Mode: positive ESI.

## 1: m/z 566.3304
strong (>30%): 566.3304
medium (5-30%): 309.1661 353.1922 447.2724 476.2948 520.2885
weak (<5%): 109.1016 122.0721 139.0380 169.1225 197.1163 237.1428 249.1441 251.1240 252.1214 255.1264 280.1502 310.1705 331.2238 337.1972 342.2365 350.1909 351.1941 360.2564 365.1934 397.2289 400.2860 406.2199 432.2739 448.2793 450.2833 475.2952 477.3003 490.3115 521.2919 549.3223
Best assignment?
Losses from the precursor: C2H6O to 520.2885. By mass alone: 169.1225 C10H17O2+, 109.1016 C8H13+. Eluted at 3.3 min.

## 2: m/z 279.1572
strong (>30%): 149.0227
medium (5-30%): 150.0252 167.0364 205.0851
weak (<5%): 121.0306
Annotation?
Likely formula C16H22O4 ([M+H]+, ion C16H23O4+). Confidence 1.00. Eluted at 5.9 min.
Structure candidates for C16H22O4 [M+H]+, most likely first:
- Dibutyl phthalate, CCCCOC(=O)c1ccccc1C(=O)OCCCC 0.12
- other 0.88
Assigned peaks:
- 205.0851 C12H13O3+
- 149.0227 C8H5O3+

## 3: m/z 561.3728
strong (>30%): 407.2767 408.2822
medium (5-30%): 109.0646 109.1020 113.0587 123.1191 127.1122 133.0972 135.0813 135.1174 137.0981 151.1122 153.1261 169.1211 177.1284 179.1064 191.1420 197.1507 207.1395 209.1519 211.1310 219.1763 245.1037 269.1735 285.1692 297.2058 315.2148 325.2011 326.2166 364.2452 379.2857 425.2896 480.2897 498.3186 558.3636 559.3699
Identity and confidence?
By mass alone: 127.1122 C8H15O+, 109.0646 C7H9O+. Eluted at 3.3 min.

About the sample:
Organism: Alcyonacea (coral)
Acquired on: maXis 4G
Preparation in this study: Extracts analysed on a maXis 4G Q-TOF mass spectrometer.
Material: coral extract
Method: maXis 4G, LC-MS/MS
Project: SIO coral
Accession: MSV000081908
